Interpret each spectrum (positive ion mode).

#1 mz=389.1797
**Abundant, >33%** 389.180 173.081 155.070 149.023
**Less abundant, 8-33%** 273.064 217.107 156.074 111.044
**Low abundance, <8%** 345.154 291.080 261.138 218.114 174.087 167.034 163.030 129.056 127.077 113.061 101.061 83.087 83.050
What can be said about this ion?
[M+H]+ of C18H28O9; best candidate, uncertain: 1,4,7,14,17-pentaoxacyclotricosane-8,13,18,23-tetrone, O=C1CCCCC(=O)OCCOC(=O)CCCCC(=O)OCCOCCO1. Confidence 0.65. tR 115 s.
Annotated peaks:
- 389.180 = precursor
- 345.154 = C16H25O8+ loss of C2H4O
- 273.064 = C11H13O8+
- 217.107 = C10H17O5+
- 173.081 = C8H13O4+
- 167.034 = C8H7O4+
- 149.023 = C8H5O3+
- 129.056 = C6H9O3+
- 127.077 = C7H11O2+
- 111.044 = C6H7O2+
- 83.050 = C5H7O+
Candidates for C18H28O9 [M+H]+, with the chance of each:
- 0.65 1,4,7,14,17-pentaoxacyclotricosane-8,13,18,23-tetrone, O=C1CCCCC(=O)OCCOC(=O)CCCCC(=O)OCCOCCO1
- 0.35 something else

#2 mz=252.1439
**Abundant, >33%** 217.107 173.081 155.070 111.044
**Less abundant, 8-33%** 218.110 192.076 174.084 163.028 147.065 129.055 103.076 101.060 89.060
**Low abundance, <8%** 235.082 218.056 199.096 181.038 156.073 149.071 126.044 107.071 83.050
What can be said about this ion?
[M+NH4]+ of C10H18O6; a weak lead is 6-[2-(2-hydroxyethoxy)ethoxy]-6-oxohexanoic acid, O=C(O)CCCCC(=O)OCCOCCO or something close to it. Confidence 0.52. tR 112 s.
Annotated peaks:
- 217.107 = C10H17O5+ loss of H2O + NH3
- 199.096 = C10H15O4+ loss of 2 H2O + NH3
- 173.081 = C8H13O4+ loss of C2H9NO2
- 147.065 = C6H11O4+
- 129.055 = C6H9O3+
- 111.044 = C6H7O2+
- 107.071 = C4H11O3+
- 103.076 = C5H11O2+
- 101.060 = C5H9O2+
- 89.060 = C4H9O2+
- 83.050 = C5H7O+
Candidates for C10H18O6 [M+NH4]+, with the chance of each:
- 0.41 6-[2-(2-hydroxyethoxy)ethoxy]-6-oxohexanoic acid, O=C(O)CCCCC(=O)OCCOCCO
- 0.22 bis(2-hydroxyethyl) hexanedioate, O=C(CCCCC(=O)OCCO)OCCO
- 0.04 bis(2-hydroxyethyl) 3-methylpentanedioate, CC(CC(=O)OCCO)CC(=O)OCCO
- 0.33 something else

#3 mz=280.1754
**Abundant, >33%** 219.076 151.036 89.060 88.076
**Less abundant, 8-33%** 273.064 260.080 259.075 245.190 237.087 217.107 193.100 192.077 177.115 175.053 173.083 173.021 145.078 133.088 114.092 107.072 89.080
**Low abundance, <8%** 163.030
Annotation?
Tentative composition C12H26NO6+. A better scan would help confirm this. tR 114 s.

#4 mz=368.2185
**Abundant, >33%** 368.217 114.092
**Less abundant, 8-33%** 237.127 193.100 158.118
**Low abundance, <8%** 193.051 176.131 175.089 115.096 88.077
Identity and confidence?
Fragments with one fitting formula: 88.077 C4H10NO+. Candidate ion formulas, none certain: C18H30N3O5+, score 0.34. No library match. tR 106 s.

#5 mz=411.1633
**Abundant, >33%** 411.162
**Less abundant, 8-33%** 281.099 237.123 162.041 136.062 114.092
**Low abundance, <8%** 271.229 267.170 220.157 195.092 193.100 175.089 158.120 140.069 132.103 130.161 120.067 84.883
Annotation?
Ion C16H23N6O7+, likely [M+H]+ of C16H22N6O7; structure open. A better scan would help confirm this. Confidence 0.73. tR 105 s.
Annotated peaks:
- 411.162 = precursor
- 281.099 = C10H13N6O4+
- 267.170 = C14H23N2O3+
- 237.123 = C12H17N2O3+
- 195.092 = C13H11N2+
- 175.089 = C10H11N2O+
- 158.120 = C8H16NO2+
- 132.103 = C6H14NO2+
- 120.067 = C4H10NO3+
- 114.092 = C6H12NO+

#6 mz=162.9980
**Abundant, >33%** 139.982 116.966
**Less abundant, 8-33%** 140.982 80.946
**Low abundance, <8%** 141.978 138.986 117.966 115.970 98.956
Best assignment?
Reads as inorganic or metal-containing ion. Confidence 0.80. tR 104 s.

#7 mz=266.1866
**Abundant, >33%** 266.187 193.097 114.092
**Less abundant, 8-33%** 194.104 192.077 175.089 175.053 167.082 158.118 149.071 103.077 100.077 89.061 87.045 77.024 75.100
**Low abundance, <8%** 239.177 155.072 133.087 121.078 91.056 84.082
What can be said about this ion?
Composition C14H24N3O2+; not identified further. A better scan would help confirm this. Confidence 0.96. tR 116 s.
Annotated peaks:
- 266.187 = precursor
- 239.177 = C13H23N2O2+ loss of HCN
- 193.097 = C10H13N2O2+ loss of C4H11N
- 167.082 = C8H11N2O2+ loss of C6H13N
- 158.118 = C8H16NO2+
- 149.071 = C8H9N2O+
- 121.078 = C7H9N2+
- 114.092 = C6H12NO+
- 103.077 = C5H11O2+
- 100.077 = C5H10NO+
- 91.056 = C7H7+
- 87.045 = C4H7O2+
- 84.082 = C5H10N+

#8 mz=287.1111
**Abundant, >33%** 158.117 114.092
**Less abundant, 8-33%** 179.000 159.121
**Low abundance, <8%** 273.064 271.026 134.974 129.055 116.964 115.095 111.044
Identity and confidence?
Tentative composition C12H16N4NaO3+. Another ion of the same compound would help confirm this. tR 110 s.

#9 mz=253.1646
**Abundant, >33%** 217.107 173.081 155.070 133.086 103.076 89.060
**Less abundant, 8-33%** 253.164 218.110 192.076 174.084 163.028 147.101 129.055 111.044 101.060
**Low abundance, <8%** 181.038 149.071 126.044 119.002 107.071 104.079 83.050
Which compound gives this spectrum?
[M+H]+ of C11H24O6; a weak lead is 2,5,8,11,14-Pentaoxahexadecan-16-ol, COCCOCCOCCOCCOCCO or something close to it. Class: Organooxygen compounds. Confidence 0.58. tR 110 s.
Annotated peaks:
- 253.164 = precursor
- 173.081 = C8H13O4+ loss of C3H12O2
- 147.101 = C7H15O3+
- 133.086 = C6H13O3+
- 129.055 = C6H9O3+
- 111.044 = C6H7O2+
- 107.071 = C4H11O3+
- 103.076 = C5H11O2+
- 101.060 = C5H9O2+
- 89.060 = C4H9O2+
- 83.050 = C5H7O+
Candidates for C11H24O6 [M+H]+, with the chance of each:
- 0.27 2,5,8,11,14-Pentaoxahexadecan-16-ol, COCCOCCOCCOCCOCCO
- 0.73 something else

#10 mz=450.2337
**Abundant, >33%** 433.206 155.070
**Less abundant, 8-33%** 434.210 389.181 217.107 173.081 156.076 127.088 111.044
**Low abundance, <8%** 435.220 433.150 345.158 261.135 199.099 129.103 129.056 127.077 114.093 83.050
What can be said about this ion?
Likely 1,4,7,14,17,20-hexaoxacyclohexacosane-8,13,21,26-tetrone, O=C1CCCCC(=O)OCCOCCOC(=O)CCCCC(=O)OCCOCCO1 (C20H32O10, [M+NH4]+). Class: Carboxylic acids and derivatives. Confidence 0.73. tR 103 s.
Annotated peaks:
- 433.206 = C20H33O10+ loss of NH3
- 389.181 = C18H29O9+ loss of C2H7NO
- 217.107 = C10H17O5+
- 173.081 = C8H13O4+
- 127.077 = C7H11O2+
- 111.044 = C6H7O2+
Candidates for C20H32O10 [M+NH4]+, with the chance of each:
- 0.73 1,4,7,14,17,20-hexaoxacyclohexacosane-8,13,21,26-tetrone, O=C1CCCCC(=O)OCCOCCOC(=O)CCCCC(=O)OCCOCCO1
- 0.27 something else

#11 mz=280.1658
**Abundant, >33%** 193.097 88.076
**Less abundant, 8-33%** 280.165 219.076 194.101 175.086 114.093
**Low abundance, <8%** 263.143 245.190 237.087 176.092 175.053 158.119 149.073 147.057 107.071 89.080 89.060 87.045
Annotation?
Tentative composition C14H22N3O3+. Confidence 0.52. tR 104 s.
Annotated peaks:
- 280.165 = precursor
- 193.097 = C10H13N2O2+ loss of C4H9NO
- 175.086 = C10H11N2O+
- 149.073 = C8H9N2O+
- 114.093 = C6H12NO+
- 107.071 = C4H11O3+
- 88.076 = C4H10NO+

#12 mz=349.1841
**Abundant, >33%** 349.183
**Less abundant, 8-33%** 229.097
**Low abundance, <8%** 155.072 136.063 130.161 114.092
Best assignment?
Tentative composition C14H30NaO8+. Another ion of the same compound would help confirm this. tR 105 s.

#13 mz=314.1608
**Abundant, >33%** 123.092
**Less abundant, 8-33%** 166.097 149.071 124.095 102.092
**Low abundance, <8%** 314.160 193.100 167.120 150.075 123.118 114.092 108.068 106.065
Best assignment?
Tentative composition C16H20N5O2+. A better scan would help confirm this. Confidence 0.71. tR 109 s.
Annotated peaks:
- 314.160 = precursor
- 166.097 = C8H12N3O+
- 149.071 = C8H9N2O+
- 123.092 = C7H11N2+
- 114.092 = C6H12NO+
- 106.065 = C7H8N+
- 102.092 = C5H12NO+

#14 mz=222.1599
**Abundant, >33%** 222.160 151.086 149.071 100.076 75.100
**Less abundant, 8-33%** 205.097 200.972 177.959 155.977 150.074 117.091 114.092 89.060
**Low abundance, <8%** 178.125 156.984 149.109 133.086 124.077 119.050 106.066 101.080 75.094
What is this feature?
Ion C12H20N3O+, likely [M+H]+ of C12H19N3O; structure open. Class: Benzene and substituted derivatives. Confidence 0.84. tR 113 s.
Annotated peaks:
- 222.160 = precursor
- 178.125 = C11H16NO+ loss of CH4N2
- 151.086 = C8H11N2O+ loss of C4H9N
- 149.109 = C9H13N2+ loss of C3H7NO
- 149.071 = C8H9N2O+ loss of C4H11N
- 124.077 = C7H10NO+ loss of C5H10N2
- 119.050 = C8H7O+
- 114.092 = C6H12NO+
- 106.066 = C7H8N+
- 100.076 = C5H10NO+
Candidates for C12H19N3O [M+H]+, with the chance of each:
- 0.05 3-(5-amino-2-methylphenyl)-1,1-diethylurea, CCN(CC)C(=O)Nc1cc(N)ccc1C
- 0.05 3-(3-amino-4-methylphenyl)-1,1-diethylurea, CCN(CC)C(=O)Nc1ccc(C)c(N)c1
- 0.04 3-(3-amino-2-methylphenyl)-1,1-diethylurea, CCN(CC)C(=O)Nc1cccc(N)c1C
- 0.86 something else

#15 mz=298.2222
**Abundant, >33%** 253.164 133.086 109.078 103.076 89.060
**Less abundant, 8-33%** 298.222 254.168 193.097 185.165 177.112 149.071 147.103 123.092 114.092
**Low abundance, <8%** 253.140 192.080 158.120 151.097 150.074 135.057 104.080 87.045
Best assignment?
Tentative composition C13H32NO6+. A better scan would help confirm this. Confidence 0.72. tR 107 s.
Annotated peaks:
- 298.222 = precursor
- 253.164 = C11H25O6+ loss of C2H7N
- 158.120 = C8H16NO2+
- 151.097 = C6H15O4+
- 147.103 = C7H15O3+
- 133.086 = C6H13O3+
- 103.076 = C5H11O2+
- 89.060 = C4H9O2+
- 87.045 = C4H7O2+

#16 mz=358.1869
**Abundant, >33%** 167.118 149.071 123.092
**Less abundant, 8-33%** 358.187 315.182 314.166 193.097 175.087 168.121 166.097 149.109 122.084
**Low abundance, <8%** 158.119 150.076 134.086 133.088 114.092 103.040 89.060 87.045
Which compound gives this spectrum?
Ion C18H24N5O3+, likely [M+H]+ of C18H23N5O3; structure open. Confidence 0.87. tR 104 s.
Annotated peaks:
- 358.187 = precursor
- 315.182 = C17H23N4O2+ loss of HNCO
- 193.097 = C10H13N2O2+
- 175.087 = C10H11N2O+
- 167.118 = C9H15N2O+
- 166.097 = C8H12N3O+
- 149.109 = C9H13N2+
- 149.071 = C8H9N2O+
- 123.092 = C7H11N2+
- 114.092 = C6H12NO+
- 103.040 = C4H7O3+

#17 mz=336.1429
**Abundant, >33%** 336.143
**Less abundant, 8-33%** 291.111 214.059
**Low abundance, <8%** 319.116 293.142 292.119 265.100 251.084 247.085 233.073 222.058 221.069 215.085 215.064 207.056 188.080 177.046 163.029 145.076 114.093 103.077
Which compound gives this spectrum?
Tentative composition C16H19N5NaO2+. A better scan would help confirm this. Confidence 0.69. tR 107 s.
Annotated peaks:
- 336.143 = precursor
- 319.116 = C16H16N4NaO2+ loss of NH3
- 251.084 = C15H11N2O2+ loss of CH8N3Na
- 233.073 = C15H9N2O+
- 214.059 = C9H9N3NaO2+
- 188.080 = C8H11N3NaO+
- 114.093 = C6H12NO+

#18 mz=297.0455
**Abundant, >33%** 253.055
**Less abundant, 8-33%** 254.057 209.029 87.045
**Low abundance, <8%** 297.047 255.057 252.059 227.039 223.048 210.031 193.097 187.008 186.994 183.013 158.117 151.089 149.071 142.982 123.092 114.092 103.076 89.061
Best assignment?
Mass differences fit CO2 to 253.055. Fragments with one fitting formula: 87.045 C4H7O2+. Candidate ion formulas, none certain: C13H14ClN2O2S+, score 0.46; C12H14N2O3PS+, score 0.45. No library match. tR 115 s.

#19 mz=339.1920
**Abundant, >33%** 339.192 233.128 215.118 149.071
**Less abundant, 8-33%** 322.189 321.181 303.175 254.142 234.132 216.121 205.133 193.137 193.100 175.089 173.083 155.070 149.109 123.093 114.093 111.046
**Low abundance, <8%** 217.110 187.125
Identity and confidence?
Ion C17H27N2O5+, likely [M+H]+ of C17H26N2O5; structure open. A better scan would help confirm this. Confidence 0.75. tR 105 s.
Annotated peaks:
- 339.192 = precursor
- 321.181 = C17H25N2O4+ loss of H2O
- 233.128 = C13H17N2O2+
- 217.110 = C10H17O5+
- 205.133 = C12H17N2O+
- 187.125 = C12H15N2+
- 175.089 = C10H11N2O+
- 149.109 = C9H13N2+
- 149.071 = C8H9N2O+
- 123.093 = C7H11N2+
- 114.093 = C6H12NO+
- 111.046 = C6H7O2+

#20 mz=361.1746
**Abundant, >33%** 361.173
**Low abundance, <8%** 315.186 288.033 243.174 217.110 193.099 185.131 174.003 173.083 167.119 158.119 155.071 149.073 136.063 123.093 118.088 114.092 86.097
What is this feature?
Ion C17H26N2NaO5+, likely [M+Na]+ of C17H26N2O5; structure open. Another ion of the same compound would help confirm this. Confidence 0.73. tR 104 s.
Annotated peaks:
- 361.173 = precursor
- 173.083 = C8H13O4+
- 167.119 = C9H15N2O+
- 158.119 = C8H16NO2+
- 149.073 = C8H9N2O+
- 123.093 = C7H11N2+
- 118.088 = C5H12NO2+
- 114.092 = C6H12NO+
- 86.097 = C5H12N+

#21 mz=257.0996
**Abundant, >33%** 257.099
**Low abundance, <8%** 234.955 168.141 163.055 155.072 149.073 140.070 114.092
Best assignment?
Composition C10H18NaO6+; not identified further. Another ion of the same compound would help confirm this. tR 104 s.

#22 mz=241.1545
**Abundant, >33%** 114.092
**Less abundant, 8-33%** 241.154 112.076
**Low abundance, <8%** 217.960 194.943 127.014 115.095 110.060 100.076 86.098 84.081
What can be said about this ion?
Ion C12H21N2O3+, likely [M+H]+ of C12H20N2O3; structure open. Confidence 0.86. tR 106 s.
Annotated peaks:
- 241.154 = precursor
- 114.092 = C6H12NO+
- 112.076 = C6H10NO+
- 110.060 = C6H8NO+
- 100.076 = C5H10NO+
- 84.081 = C5H10N+

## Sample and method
Organism: Homo sapiens
Acquired on: Q Exactive
Study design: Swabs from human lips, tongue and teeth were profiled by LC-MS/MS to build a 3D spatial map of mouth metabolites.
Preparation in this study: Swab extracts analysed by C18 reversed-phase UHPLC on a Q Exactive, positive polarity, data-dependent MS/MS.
Method: C18 RP-UHPLC, Q Exactive, positive mode
Material: mouth swab
Dataset: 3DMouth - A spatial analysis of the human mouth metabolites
Tags: Human, Swab, Mouth, Teeth
Accession: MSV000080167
